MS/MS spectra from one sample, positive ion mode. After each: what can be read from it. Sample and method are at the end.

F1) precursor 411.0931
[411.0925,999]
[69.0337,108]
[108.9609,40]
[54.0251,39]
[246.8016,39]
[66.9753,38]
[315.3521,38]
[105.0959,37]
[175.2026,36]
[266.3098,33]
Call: Small ions: 69.0337 C4H5O+. Formula: undetermined. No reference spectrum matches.

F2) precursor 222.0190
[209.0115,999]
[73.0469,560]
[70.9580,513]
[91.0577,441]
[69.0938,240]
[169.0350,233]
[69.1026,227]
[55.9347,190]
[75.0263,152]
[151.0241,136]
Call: Reads as iron adduct ion (FeC7H10N4O+).

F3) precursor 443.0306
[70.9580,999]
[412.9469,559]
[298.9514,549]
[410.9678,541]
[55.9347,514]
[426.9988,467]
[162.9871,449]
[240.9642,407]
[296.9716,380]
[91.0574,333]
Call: Likely inorganic or metal-containing ion.

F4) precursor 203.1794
[161.0960,999]
[105.0698,812] (C8H9+ (C7H14 lost))
[91.0544,728] (C7H7+ (C8H16 lost))
[133.1015,528] (C10H13+ (C5H10 lost))
[119.0854,424] (C9H11+ (C6H12 lost))
[203.1793,324] (C15H23+ (precursor))
[79.0544,297] (C6H7+ (C9H16 lost))
[67.0543,295] (C5H7+ (C10H16 lost))
[95.0856,185] (C7H11+ (C8H12 lost))
[175.1118,160]
Call: Ion formula C15H23+; adduct and structure open.

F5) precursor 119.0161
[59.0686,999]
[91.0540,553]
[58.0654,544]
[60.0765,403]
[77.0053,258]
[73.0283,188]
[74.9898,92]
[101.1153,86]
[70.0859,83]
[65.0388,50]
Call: Mass differences fit C2H2O to 77.0053. Small ions: 73.0283 C3H5O2+. Formula: undetermined. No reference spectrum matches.

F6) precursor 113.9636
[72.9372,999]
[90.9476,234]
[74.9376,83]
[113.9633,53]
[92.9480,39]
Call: Likely inorganic or metal-containing ion.

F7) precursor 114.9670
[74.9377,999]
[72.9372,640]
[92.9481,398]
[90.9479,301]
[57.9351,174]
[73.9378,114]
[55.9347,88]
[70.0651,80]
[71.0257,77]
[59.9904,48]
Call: Likely inorganic or metal-containing ion.

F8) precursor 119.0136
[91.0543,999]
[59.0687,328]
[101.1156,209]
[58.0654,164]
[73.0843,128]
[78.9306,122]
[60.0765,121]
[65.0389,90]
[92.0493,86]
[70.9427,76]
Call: Formula: undetermined. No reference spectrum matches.
